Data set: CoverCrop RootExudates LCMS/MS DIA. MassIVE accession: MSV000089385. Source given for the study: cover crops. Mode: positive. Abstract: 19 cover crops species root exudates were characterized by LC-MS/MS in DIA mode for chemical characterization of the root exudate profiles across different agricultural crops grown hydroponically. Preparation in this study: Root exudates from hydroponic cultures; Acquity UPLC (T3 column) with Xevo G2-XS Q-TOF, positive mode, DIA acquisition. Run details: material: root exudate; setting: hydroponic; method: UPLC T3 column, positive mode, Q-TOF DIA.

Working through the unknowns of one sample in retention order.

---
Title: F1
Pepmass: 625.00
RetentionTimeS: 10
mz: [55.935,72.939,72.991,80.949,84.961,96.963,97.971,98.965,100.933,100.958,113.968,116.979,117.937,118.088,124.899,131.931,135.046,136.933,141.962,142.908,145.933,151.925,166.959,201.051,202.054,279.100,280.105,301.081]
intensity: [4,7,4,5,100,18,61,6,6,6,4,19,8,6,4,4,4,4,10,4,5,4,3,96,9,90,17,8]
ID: Reads as inorganic or metal-containing ion.

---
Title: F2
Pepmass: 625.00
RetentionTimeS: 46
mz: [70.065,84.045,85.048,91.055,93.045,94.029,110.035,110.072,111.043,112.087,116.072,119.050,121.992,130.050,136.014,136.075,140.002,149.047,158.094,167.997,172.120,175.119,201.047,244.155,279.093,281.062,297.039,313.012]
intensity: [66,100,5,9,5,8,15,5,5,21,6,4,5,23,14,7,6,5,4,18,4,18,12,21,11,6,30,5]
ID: Reads as inorganic or metal-containing ion. A better scan would help confirm this.

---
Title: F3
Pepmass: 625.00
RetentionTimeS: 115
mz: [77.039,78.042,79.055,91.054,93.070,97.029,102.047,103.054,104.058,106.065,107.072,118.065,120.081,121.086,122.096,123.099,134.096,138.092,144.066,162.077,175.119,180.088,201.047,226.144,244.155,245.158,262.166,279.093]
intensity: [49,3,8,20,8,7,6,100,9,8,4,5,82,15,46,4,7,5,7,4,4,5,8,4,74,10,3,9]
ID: Reads as inorganic or metal-containing ion. A better scan would help confirm this.

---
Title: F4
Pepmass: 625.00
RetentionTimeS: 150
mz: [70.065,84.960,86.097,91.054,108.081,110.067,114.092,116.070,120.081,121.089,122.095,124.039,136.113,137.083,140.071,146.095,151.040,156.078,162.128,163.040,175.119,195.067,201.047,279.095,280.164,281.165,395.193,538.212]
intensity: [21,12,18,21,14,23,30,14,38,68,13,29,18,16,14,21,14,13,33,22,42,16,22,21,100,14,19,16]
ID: Reads as inorganic or metal-containing ion. A better scan would help confirm this.

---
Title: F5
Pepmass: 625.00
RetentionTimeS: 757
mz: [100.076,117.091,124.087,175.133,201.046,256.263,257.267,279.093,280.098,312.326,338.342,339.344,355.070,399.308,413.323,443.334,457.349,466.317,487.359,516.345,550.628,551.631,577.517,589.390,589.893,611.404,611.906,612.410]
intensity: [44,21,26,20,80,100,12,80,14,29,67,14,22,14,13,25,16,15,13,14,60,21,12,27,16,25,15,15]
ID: Reads as siloxane background ion. A better scan would help confirm this.

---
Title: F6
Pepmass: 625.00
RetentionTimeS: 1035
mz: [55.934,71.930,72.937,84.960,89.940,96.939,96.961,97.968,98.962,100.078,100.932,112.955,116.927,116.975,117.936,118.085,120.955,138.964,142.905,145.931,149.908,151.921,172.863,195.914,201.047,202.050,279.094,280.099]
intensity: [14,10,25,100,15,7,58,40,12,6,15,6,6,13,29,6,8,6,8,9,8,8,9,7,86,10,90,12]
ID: Reads as inorganic or metal-containing ion.

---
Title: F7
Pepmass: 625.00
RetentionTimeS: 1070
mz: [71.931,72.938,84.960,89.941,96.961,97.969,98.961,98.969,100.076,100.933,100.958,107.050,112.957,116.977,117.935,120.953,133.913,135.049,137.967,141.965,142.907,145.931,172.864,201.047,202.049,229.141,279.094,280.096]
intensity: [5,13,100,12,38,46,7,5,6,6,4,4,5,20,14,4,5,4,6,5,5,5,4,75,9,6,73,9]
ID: Reads as inorganic or metal-containing ion.

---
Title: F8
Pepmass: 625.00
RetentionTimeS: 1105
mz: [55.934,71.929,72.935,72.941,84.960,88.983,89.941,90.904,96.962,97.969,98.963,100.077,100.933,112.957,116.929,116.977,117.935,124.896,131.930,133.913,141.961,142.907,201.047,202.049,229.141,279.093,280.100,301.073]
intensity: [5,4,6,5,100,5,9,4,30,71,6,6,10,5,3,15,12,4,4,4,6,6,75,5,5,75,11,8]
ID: Reads as inorganic or metal-containing ion.

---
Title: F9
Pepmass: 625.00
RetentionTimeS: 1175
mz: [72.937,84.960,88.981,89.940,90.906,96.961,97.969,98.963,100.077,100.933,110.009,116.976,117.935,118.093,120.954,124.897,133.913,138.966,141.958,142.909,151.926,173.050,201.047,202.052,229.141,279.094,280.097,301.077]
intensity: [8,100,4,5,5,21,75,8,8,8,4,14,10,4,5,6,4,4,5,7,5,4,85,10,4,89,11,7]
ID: Reads as inorganic or metal-containing ion.

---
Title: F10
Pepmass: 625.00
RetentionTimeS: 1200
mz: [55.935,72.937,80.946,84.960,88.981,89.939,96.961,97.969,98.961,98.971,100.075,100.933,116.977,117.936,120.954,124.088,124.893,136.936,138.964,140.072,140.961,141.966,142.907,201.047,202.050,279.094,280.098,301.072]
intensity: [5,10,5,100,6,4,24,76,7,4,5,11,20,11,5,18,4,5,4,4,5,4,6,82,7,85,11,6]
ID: Reads as inorganic or metal-containing ion.
